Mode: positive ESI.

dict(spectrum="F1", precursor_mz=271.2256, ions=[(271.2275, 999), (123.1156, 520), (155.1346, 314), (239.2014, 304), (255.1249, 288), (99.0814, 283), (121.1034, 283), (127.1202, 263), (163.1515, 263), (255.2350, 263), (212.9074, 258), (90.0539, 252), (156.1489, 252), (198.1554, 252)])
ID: Tentative composition C16H31O3+. A better scan would help confirm this. Some main peaks are unassigned, so the spectrum may be mixed. It comes off at 369 s.

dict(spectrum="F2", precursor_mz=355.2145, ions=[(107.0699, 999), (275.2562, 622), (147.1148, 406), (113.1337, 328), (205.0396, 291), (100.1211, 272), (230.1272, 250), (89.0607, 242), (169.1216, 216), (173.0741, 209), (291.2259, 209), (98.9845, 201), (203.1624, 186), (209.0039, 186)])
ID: Tentative composition C16H35O6S+. A better scan would help confirm this. Some main peaks are unassigned, so the spectrum may be mixed. It comes off at 373 s.

dict(spectrum="F3", precursor_mz=343.1535, ions=[(163.0753, 999, "C10H11O2+"), (105.0324, 210, "C7H5O+"), (164.0790, 127), (106.0344, 48), (99.0239, 27), (145.0697, 23), (74.9163, 21)])
ID: [M+H]+ of C20H22O5; best candidate, uncertain: Di(propylene glycol) dibenzoate, CC(COCC(C)OC(=O)c1ccccc1)OC(=O)c1ccccc1. A better scan would help confirm this. Estimated probability 0.55. It comes off at 376 s.
Structure candidates for C20H22O5 [M+H]+, most likely first: Di(propylene glycol) dibenzoate, CC(COCC(C)OC(=O)c1ccccc1)OC(=O)c1ccccc1 55%; 2-(2-benzoyloxypropoxy)propyl benzoate, CC(COC(=O)c1ccccc1)OCC(C)OC(=O)c1ccccc1 7%; 3-(3-benzoyloxypropoxy)propyl benzoate, O=C(OCCCOCCCOC(=O)c1ccccc1)c1ccccc1 5%; something else 33%

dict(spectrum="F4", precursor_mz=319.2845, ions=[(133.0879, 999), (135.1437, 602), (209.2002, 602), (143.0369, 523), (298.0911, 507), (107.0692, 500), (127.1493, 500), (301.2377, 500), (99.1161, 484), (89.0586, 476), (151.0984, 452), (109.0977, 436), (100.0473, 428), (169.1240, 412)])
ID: Tentative composition C18H39O4+. A better scan would help confirm this. Some main peaks are unassigned, so the spectrum may be mixed. It comes off at 378 s.

dict(spectrum="F5", precursor_mz=163.0754, ions=[(163.0746, 999, "precursor"), (105.0325, 411, "C7H5O+ (C3H6O lost)"), (106.0338, 102), (91.0565, 42), (102.9997, 37), (135.1668, 35), (79.9289, 20), (113.0828, 20), (120.0750, 19)])
ID: Ion formula C10H11O2+; adduct and structure open. A better scan would help confirm this. Estimated probability 0.98. It comes off at 380 s.
Structure candidates for C10H10O2 [M+H]+, most likely first: Allyl benzoate, C=CCOC(=O)c1ccccc1 26%; Benzoylacetone, CC(=O)CC(=O)c1ccccc1 16%; cyclopropyl benzoate, O=C(OC1CC1)c1ccccc1 5%; 2-(oxiran-2-yl)-1-phenylethanone, O=C(CC1CO1)c1ccccc1 3%; something else 50%

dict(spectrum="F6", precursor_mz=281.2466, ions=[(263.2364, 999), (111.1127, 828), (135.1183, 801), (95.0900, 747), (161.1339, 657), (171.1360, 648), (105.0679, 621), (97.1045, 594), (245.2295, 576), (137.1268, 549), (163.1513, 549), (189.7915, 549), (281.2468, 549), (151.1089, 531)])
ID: Ion formula C18H33O2+; adduct and structure open. Some main peaks are unassigned, so the spectrum may be mixed. It comes off at 380 s.

dict(spectrum="F7", precursor_mz=399.2495, ions=[(399.2515, 999, "precursor"), (199.0735, 694), (299.1607, 649, "C12H28O6P+"), (319.2840, 189, "C18H39O4+ (HPO3 lost)"), (101.0960, 147, "C6H13O+"), (98.9858, 125), (125.0008, 118, "C2H6O4P+"), (301.2053, 118), (105.0720, 116), (381.1554, 114), (133.0895, 102), (200.0403, 102), (143.0096, 92, "C2H8O5P+"), (151.0979, 92)])
ID: Tentatively Tri(butoxyethyl)phosphate, CCCCOCCOP(=O)(OCCOCCCC)OCCOCCCC or a related isomer (C18H39O7P, [M+H]+). Likely class: Organic phosphoric acids and derivatives. Estimated probability 0.55. It comes off at 381 s.
Structure candidates for C18H39O7P [M+H]+, most likely first: Tri(butoxyethyl)phosphate, CCCCOCCOP(=O)(OCCOCCCC)OCCOCCCC 63%; tris[1-(2-methylpropoxy)ethyl] phosphate, CC(C)COC(C)OP(=O)(OC(C)OCC(C)C)OC(C)OCC(C)C 8%; something else 29%

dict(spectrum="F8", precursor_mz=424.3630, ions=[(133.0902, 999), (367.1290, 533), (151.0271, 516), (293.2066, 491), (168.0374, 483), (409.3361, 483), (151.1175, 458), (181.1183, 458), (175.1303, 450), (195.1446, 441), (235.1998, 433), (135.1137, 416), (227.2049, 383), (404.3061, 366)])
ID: Tentative composition C22H50NO6+. A better scan would help confirm this. Some main peaks are unassigned, so the spectrum may be mixed. It comes off at 383 s.

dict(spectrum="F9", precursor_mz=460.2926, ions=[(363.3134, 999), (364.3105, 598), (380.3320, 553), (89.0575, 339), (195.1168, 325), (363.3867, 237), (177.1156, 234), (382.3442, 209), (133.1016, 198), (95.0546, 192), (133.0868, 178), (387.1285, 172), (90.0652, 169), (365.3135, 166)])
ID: Ion formula C20H46NO8S+; adduct and structure open. A better scan would help confirm this. Some main peaks are unassigned, so the spectrum may be mixed. It comes off at 384 s.

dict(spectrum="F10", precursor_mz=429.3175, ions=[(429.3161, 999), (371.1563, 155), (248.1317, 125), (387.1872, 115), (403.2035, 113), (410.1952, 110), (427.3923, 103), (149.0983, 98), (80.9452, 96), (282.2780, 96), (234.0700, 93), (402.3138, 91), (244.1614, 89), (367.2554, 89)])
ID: Tentative composition C22H46NaO6+. This ion alone may not settle the call. It comes off at 384 s.

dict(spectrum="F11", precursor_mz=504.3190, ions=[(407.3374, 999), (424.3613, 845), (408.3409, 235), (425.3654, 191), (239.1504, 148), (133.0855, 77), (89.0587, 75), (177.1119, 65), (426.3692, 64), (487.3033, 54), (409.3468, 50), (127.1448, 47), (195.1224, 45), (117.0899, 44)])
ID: Tentatively C12-alkyl-5-ethoxy-sulfate, CCCCCCCCCCCCOCCOCCOCCOCCOCCOS(=O)(=O)O or a related isomer (C22H46O9S, [M+NH4]+). It comes off at 385 s.

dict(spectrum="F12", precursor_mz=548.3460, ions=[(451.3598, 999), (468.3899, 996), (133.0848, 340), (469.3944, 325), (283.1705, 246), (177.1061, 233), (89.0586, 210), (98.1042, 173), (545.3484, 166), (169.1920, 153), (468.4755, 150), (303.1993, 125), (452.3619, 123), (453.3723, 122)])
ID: Tentative composition C24H54NO10S+. A better scan would help confirm this. It comes off at 385 s.

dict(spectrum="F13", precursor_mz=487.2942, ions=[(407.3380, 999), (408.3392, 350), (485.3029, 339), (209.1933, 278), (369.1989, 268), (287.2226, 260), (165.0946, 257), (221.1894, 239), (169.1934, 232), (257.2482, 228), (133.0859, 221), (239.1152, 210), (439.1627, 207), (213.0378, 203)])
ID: Tentative composition C22H47O9S+. This ion alone may not settle the call. Some main peaks are unassigned, so the spectrum may be mixed. It comes off at 386 s.

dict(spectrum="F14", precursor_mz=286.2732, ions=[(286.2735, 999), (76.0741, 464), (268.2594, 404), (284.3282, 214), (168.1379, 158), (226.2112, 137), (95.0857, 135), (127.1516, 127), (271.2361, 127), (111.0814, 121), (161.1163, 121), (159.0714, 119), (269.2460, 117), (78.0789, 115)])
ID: Tentative composition C17H36NO2+. It comes off at 387 s.

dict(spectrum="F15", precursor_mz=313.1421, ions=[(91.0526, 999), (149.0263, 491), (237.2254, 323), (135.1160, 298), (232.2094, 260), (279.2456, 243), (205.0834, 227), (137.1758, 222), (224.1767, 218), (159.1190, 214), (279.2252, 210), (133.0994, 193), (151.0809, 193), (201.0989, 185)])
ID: Tentative composition C19H21O4+. Some main peaks are unassigned, so the spectrum may be mixed. It comes off at 387 s.

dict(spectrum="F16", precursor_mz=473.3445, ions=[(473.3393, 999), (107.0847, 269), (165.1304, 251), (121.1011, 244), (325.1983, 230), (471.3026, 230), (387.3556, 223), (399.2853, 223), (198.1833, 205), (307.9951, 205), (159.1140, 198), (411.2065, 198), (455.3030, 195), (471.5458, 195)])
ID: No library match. Formula: undetermined. Small ions: 121.1011 C9H13+. It comes off at 387 s.

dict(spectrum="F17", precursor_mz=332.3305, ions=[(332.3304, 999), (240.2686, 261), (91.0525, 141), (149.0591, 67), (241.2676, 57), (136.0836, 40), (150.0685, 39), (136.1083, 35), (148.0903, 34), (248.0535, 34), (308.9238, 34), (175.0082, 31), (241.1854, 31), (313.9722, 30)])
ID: Tentatively Benzyl-dimethyl-tetradecylammonium, CCCCCCCCCCCCCC[N+](C)(C)Cc1ccccc1 or a related isomer (C23H42N, [M]+). It comes off at 388 s.

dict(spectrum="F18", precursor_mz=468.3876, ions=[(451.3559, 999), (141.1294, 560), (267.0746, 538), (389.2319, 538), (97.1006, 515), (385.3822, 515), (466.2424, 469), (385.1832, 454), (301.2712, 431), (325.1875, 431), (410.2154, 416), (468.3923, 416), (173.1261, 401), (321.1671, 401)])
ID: Tentative composition C24H54NO7+. A better scan would help confirm this. Some main peaks are unassigned, so the spectrum may be mixed. It comes off at 389 s.

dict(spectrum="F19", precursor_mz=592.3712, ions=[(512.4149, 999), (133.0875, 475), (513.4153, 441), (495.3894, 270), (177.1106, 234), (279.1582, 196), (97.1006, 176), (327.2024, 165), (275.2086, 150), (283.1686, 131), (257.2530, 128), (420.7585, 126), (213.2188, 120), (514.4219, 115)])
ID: Tentative composition C26H58NO11S+. A better scan would help confirm this. It comes off at 390 s.

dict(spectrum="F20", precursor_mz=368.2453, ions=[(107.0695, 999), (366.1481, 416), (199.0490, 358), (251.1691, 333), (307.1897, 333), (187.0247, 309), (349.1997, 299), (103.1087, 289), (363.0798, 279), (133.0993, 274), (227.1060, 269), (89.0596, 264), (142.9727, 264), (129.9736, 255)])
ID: Tentative composition C20H34NO5+. A better scan would help confirm this. It comes off at 392 s.

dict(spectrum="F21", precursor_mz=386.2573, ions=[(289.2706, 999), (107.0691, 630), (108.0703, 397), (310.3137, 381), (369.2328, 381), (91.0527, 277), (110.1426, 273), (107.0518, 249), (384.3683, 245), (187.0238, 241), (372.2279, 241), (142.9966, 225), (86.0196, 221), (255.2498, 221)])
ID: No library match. Formula: undetermined. Mass differences fit NH3 to 369.2328. Small ions: 142.9966 C5H3O5+, 107.0691 C4H11O3+. It comes off at 394 s.

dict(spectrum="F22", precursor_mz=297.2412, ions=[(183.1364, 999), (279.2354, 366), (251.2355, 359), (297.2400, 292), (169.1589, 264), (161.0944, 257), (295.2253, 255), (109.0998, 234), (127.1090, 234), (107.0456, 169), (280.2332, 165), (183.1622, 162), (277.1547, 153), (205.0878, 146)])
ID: Ion formula C18H33O3+; adduct and structure open. A better scan would help confirm this. It comes off at 396 s.

dict(spectrum="F23", precursor_mz=427.3882, ions=[(324.3252, 999, "C21H42NO+"), (427.3841, 166, "precursor"), (325.3289, 144), (283.2007, 54), (221.1392, 53), (107.0847, 50, "C8H11+"), (125.0932, 50), (90.9731, 49), (151.0992, 49), (346.7153, 49), (97.0615, 47), (263.0710, 47), (341.1962, 45), (333.3050, 43)])
ID: Tentatively carboxymethyl-dimethyl-[3-(octadecanoylamino)propyl]azanium, CCCCCCCCCCCCCCCCCC(=O)NCCC[N+](C)(C)CC(=O)[O-] or a related isomer (C25H50N2O3, [M+H]+). A better scan would help confirm this. Estimated probability 0.55. It comes off at 396 s.
Structure candidates for C25H50N2O3 [M+H]+, most likely first: carboxymethyl-dimethyl-[3-(octadecanoylamino)propyl]azanium, CCCCCCCCCCCCCCCCCC(=O)NCCC[N+](C)(C)CC(=O)[O-] 55%; CC(C)CCCCCCCCCCCCCCC(=O)NCCC[N+](C)(C)CC(=O)[O-] 4%; something else 41%

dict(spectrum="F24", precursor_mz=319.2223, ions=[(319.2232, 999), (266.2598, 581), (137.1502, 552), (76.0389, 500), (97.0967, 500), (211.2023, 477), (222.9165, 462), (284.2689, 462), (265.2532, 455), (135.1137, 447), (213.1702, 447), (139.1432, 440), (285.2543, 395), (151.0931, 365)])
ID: Tentative composition C18H32NaO3+. This ion alone may not settle the call. Some main peaks are unassigned, so the spectrum may be mixed. It comes off at 399 s.

dict(spectrum="F25", precursor_mz=371.3259, ions=[(115.0857, 999, "C5H11N2O+"), (282.2809, 638, "C18H36NO+ (C3H7NO2 lost)"), (371.3286, 611, "precursor"), (353.3189, 402, "C21H41N2O2+ (H2O lost)"), (116.0699, 325, "C5H10NO2+"), (133.0965, 297, "C5H13N2O2+"), (121.0643, 266, "C8H9O+"), (165.0896, 264, "C10H13O2+"), (227.1330, 236), (343.3315, 186, "C20H43N2O2+ (CO lost)"), (235.0018, 178), (257.1368, 166), (163.0804, 164), (369.3036, 164)])
ID: Tentative composition C21H43N2O3+. Estimated probability 0.57. It comes off at 399 s.

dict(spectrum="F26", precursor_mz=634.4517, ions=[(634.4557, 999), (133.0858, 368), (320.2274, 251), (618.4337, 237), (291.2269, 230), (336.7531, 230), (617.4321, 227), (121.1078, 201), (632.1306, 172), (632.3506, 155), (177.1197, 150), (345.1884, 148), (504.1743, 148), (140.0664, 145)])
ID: Tentative composition C33H64NO10+. A better scan would help confirm this. It comes off at 399 s.

dict(spectrum="F27", precursor_mz=414.3204, ions=[(271.1524, 999, "C14H23O5+"), (333.2992, 594, "C19H41O4+ (C4H3NO lost)"), (397.2953, 460, "C23H41O5+ (NH3 lost)"), (151.0947, 385), (133.0874, 365), (165.0915, 231, "C10H13O2+"), (398.2990, 231), (134.1082, 176), (161.0836, 161), (89.0606, 154), (177.1170, 154), (334.3107, 154, "C22H40NO+ (CH4O4 lost)"), (247.1996, 146), (399.3054, 138)])
ID: Tentative composition C23H44NO5+. Estimated probability 0.58. It comes off at 401 s.

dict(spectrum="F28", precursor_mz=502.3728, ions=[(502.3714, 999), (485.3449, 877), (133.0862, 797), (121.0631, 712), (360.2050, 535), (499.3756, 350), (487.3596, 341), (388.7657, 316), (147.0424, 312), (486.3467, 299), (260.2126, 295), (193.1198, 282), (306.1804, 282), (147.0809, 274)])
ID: Tentative composition C27H52NO7+. It comes off at 402 s.

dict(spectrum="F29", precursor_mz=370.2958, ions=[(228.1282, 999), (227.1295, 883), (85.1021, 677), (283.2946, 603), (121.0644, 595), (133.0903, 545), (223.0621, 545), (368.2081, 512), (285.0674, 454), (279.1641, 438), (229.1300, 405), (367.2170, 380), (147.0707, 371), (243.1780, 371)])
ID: Tentative composition C21H40NO4+. Some main peaks are unassigned, so the spectrum may be mixed. It comes off at 403 s.

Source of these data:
Organism: Homo sapiens
Instrument: maXis
Time: week 9
Method: C18 positive ESI, maXis Q-TOF
Treatment: personal products resumed
Clinical group: healthy
Material: skin swab, Arm
Dataset: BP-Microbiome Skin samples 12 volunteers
